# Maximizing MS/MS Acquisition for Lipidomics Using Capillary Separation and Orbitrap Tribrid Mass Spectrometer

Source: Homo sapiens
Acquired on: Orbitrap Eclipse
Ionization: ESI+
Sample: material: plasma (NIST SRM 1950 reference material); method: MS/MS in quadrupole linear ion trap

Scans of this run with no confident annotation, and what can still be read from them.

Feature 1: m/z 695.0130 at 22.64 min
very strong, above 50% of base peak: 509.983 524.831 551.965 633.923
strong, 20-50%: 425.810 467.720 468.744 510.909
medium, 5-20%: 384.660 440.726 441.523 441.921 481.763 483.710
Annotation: Reads as inorganic or metal-containing ion. Estimated probability 0.65.

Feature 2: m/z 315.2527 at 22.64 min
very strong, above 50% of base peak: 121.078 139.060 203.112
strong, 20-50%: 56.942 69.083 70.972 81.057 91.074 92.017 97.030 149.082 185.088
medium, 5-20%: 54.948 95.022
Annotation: The ion is C18H35O4+. A better scan would help confirm this. Some main peaks are unassigned, so the spectrum may be mixed.

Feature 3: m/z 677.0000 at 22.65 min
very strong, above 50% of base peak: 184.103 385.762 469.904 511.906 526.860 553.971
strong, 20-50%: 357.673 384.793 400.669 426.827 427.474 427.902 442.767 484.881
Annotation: Reads as inorganic or metal-containing ion. Estimated probability 0.65.

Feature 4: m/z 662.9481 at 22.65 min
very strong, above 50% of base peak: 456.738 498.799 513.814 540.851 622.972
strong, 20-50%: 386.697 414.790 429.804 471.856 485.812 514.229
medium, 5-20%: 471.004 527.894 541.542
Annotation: Reads as inorganic or metal-containing ion. Estimated probability 0.65.

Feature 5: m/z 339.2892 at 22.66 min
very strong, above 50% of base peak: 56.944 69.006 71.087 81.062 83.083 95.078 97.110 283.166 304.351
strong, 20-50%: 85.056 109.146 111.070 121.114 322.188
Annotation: Not annotated.

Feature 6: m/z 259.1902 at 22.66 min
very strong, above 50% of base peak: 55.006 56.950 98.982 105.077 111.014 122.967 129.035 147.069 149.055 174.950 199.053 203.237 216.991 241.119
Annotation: Unknown.

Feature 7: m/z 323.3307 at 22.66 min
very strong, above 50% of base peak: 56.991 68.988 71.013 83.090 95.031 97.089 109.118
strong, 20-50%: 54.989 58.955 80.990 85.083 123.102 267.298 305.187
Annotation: No annotation.

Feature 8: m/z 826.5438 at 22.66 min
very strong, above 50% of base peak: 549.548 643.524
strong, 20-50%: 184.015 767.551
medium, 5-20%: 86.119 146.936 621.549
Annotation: Ion formula probably C41H81NO13P+. A better scan would help confirm this.
